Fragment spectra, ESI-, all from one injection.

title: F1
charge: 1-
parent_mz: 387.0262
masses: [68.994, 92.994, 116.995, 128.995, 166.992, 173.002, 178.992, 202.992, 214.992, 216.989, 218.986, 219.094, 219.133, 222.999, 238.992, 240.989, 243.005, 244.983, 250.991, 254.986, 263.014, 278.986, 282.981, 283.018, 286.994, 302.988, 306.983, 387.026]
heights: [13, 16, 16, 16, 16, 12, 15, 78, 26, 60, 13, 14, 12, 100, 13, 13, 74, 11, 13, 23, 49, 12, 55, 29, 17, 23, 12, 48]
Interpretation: Ranked ion formulas (unconfirmed): C15H10F3N2O5S- (97% of fragment height). The spectrum may be mixed. Eluted at 6.0 min. Collision energy 40.

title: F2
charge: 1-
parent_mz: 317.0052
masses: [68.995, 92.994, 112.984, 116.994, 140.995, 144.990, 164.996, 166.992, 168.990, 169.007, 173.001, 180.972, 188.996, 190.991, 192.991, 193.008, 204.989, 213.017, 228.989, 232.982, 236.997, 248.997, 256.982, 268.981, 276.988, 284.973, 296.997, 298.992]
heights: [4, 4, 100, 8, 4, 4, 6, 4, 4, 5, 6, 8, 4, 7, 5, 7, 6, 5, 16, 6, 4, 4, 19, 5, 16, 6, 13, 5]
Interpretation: Unassigned. The spectrum may be mixed. Eluted at 6.0 min. Collision energy 40.

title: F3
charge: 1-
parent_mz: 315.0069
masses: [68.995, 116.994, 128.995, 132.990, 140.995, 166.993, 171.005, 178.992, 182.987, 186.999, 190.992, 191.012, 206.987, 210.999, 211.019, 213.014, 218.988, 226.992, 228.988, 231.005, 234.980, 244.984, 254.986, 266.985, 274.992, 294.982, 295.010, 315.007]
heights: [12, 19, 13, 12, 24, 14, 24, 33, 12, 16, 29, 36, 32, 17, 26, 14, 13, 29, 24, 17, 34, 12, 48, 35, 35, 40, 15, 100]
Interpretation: Probably not a sample metabolite as such: cobalt adduct ion, CoC7H16N2O6S-. Estimated probability 0.58. The spectrum may be mixed. Eluted at 6.0 min. Collision energy 40.

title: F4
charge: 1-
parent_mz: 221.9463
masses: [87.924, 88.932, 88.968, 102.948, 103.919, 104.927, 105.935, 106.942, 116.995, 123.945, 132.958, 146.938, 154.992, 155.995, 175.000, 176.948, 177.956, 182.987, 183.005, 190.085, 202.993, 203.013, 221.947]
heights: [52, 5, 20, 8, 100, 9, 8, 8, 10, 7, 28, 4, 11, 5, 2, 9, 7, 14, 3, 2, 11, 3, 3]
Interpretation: Likely inorganic or metal-containing ion. Estimated probability 0.80. Eluted at 6.0 min. Collision energy 40.

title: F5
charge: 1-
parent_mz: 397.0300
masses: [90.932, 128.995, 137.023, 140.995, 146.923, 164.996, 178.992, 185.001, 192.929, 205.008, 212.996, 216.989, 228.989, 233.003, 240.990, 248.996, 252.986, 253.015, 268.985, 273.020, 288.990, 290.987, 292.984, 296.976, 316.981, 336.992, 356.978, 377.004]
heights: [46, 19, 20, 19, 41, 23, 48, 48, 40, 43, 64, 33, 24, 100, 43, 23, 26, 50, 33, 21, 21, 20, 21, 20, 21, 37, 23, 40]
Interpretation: Ranked ion formulas (unconfirmed): C11H14N2O12P- (80% of fragment height); C13H18ClN2O6S2- (86% of fragment height). The spectrum may be mixed. Eluted at 6.0 min. Collision energy 40.

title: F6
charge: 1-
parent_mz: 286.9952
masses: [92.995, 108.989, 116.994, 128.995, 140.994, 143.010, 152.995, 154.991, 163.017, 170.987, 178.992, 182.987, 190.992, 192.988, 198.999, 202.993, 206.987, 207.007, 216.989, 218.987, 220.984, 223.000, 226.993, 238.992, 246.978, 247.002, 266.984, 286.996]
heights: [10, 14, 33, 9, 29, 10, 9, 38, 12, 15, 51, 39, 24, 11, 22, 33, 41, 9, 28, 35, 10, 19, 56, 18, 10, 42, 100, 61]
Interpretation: Ion formula probably C9H4F5O5-. Another ion of the same compound would help confirm this. Estimated probability 0.53. The spectrum may be mixed. Eluted at 6.0 min. Collision energy 40.

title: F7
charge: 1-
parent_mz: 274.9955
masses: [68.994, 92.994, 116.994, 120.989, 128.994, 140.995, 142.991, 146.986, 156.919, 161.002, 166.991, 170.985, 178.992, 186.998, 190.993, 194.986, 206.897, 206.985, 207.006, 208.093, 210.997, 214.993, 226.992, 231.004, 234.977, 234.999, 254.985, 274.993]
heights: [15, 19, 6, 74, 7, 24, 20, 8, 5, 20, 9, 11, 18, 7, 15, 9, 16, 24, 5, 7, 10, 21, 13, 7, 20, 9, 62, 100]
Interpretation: Ion formula probably C9H2F7O2-. Estimated probability 0.63. Eluted at 6.0 min. Collision energy 40.

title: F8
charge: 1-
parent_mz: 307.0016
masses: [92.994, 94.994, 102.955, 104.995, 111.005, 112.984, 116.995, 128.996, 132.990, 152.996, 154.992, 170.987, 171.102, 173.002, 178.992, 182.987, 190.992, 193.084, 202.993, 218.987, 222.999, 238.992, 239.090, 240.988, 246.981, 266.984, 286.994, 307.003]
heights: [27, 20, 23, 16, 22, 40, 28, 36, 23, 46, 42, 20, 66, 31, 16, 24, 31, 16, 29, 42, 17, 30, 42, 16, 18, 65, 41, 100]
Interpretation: The ion at 152.996 would be the monomer if this is a proton-bound dimer. Precursor loses HF to 286.994, C2H4O2 to 246.981. Eluted at 6.0 min. Collision energy 40.

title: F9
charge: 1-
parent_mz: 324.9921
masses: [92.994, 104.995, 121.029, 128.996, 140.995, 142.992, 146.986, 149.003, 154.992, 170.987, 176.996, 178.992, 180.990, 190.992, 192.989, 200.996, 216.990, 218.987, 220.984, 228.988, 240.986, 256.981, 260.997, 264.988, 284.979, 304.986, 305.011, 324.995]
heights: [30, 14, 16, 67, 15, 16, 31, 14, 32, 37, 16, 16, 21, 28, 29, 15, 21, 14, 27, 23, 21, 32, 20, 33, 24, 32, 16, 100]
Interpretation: Likely metal adduct ion. This scan alone may not settle the call. Estimated probability 0.72. Eluted at 6.0 min. Collision energy 40.

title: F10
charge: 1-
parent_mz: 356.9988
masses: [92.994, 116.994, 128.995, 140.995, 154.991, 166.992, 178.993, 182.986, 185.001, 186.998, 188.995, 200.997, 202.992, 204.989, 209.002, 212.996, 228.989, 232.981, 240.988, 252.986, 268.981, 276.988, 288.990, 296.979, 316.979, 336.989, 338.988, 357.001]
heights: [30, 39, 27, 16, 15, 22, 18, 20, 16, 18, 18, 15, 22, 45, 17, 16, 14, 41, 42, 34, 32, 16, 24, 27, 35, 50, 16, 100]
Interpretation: Precursor loses H2O to 338.988, HF to 336.989, C2H4O2 to 296.979. Eluted at 6.0 min. Collision energy 40.

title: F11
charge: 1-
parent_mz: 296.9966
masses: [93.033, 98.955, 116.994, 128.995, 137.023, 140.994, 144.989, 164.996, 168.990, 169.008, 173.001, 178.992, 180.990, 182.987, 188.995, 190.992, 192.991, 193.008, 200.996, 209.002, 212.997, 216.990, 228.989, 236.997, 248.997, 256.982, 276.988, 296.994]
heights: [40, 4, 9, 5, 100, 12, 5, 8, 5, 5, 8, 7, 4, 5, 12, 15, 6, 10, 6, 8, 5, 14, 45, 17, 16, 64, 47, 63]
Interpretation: Precursor loses HF to 276.988. The ion is C8H4F3N2O7-. Another ion of the same compound would help confirm this. The spectrum may be mixed. Eluted at 6.0 min. Collision energy 40.

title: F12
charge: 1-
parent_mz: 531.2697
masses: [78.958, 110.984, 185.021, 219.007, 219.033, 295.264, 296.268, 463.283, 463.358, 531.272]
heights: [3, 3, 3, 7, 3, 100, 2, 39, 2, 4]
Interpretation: Ion formula probably C24H45NaO9P-. Another ion of the same compound would help confirm this. Estimated probability 0.73. Eluted at 6.0 min. Collision energy 40.

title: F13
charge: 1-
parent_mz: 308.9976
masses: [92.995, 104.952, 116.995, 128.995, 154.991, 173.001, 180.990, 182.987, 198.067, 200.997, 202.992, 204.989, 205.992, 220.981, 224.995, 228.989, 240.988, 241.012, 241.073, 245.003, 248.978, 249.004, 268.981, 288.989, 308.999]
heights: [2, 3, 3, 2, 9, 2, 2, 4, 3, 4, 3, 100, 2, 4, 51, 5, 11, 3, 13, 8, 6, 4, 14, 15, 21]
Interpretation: Precursor loses HF to 288.989. Ion formula probably C12H3F6O3-. This scan alone may not settle the call. Estimated probability 0.75. Eluted at 6.0 min. Collision energy 40.

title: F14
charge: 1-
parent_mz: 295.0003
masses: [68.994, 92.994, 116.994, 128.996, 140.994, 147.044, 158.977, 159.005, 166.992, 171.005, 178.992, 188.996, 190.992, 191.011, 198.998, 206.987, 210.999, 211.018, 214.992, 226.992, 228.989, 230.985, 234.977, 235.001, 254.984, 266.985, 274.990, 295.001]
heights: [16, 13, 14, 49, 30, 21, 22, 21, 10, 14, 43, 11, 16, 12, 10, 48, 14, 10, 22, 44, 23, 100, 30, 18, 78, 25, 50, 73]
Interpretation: Precursor loses C2H4O2 to 234.977, CH2O2 + H2O to 230.985. The spectrum may be mixed. Eluted at 6.0 min. Collision energy 40.

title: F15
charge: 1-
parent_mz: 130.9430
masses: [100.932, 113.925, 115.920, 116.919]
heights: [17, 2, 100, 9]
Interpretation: Likely inorganic or metal-containing ion. Estimated probability 0.80. Eluted at 6.0 min. Collision energy 40.

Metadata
Species: Edwardsiella tarda
Acquired on: Agilent 6470A
Treatment: exogenous L-arginine
Strain: ATCC 15947
Medium: M9 minimal medium
Material: Bacterial cells
Time: 5 h
Sample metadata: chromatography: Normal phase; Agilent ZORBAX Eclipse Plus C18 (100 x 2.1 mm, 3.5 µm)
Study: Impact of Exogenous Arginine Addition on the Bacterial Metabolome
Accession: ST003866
